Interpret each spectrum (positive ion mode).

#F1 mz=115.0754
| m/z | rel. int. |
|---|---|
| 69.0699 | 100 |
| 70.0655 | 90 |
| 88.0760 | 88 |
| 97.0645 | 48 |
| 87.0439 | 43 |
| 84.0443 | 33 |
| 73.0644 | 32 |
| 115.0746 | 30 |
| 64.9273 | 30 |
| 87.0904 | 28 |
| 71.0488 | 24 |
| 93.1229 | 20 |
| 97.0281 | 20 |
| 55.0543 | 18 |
Mass differences fit H2O to 97.0645, C2H4 to 87.0439, C2H2O to 73.0644, CH2O2 to 69.0699. Retention 342 s.

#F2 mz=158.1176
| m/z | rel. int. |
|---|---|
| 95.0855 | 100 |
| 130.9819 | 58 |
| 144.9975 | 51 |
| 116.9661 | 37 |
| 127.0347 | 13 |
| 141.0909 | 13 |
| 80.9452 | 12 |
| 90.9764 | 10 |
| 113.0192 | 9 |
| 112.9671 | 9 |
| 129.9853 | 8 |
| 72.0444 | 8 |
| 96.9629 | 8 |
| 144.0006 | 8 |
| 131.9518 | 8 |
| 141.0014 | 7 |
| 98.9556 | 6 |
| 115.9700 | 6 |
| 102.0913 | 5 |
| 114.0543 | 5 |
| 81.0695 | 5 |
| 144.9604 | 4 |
Ion C8H16NO2+, likely [M+NH4]+ of C8H12O2; structure open. Retention 344 s.

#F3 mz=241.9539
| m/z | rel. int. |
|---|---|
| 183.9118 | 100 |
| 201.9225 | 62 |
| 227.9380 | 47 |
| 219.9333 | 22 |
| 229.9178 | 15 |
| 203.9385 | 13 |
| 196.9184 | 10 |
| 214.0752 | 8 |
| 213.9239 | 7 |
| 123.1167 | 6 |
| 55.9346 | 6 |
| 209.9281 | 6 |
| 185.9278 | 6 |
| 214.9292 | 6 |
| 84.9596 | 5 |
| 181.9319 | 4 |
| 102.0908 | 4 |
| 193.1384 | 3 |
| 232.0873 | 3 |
Likely inorganic or metal-containing ion. (p = 0.80). Retention 342 s.

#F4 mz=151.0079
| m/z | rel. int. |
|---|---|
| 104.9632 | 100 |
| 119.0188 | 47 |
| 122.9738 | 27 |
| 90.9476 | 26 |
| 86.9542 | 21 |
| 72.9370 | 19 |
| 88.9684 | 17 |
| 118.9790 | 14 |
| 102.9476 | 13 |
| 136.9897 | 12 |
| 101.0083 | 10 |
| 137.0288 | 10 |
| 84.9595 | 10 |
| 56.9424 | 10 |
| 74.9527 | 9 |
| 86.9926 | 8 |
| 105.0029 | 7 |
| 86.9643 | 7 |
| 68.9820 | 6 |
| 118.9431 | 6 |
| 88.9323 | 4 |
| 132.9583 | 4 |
Likely inorganic or metal-containing ion. (p = 0.80). Retention 344 s.

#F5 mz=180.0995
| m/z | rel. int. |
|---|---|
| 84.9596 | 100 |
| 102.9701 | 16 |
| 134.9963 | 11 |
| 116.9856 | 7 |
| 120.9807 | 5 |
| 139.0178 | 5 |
The ion is C8H15NNaO2+. Another ion of the same compound would help confirm this. Some main peaks are unassigned, so the spectrum may be mixed. Retention 342 s.

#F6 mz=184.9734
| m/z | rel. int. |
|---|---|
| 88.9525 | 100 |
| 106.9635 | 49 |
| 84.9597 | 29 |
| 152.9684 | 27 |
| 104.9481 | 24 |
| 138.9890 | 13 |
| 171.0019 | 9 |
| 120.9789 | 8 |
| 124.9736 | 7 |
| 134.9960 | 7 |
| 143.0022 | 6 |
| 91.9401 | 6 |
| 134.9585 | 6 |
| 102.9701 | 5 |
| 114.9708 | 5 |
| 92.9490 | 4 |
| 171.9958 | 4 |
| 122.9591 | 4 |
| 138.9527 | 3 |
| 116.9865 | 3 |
Likely inorganic or metal-containing ion. (p = 0.80). Retention 344 s.

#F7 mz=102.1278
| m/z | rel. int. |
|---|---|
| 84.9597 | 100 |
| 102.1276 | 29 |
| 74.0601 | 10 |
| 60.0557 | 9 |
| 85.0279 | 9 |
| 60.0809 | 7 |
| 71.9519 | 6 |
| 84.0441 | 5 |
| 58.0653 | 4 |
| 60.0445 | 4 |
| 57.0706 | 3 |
The ion is C6H16N+. Some main peaks are unassigned, so the spectrum may be mixed. Retention 343 s.

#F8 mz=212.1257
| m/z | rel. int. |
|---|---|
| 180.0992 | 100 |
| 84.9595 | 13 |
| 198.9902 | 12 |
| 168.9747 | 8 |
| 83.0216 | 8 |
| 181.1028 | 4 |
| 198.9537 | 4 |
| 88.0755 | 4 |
Mass differences fit CH4O to 180.0992. Candidate ion formulas, none certain: C9H19NNaO3+ (35% of fragment height). Retention 343 s.

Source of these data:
Species: Mus musculus
MS platform: Q Exactive HF
Material: pancreatic islets
Dataset: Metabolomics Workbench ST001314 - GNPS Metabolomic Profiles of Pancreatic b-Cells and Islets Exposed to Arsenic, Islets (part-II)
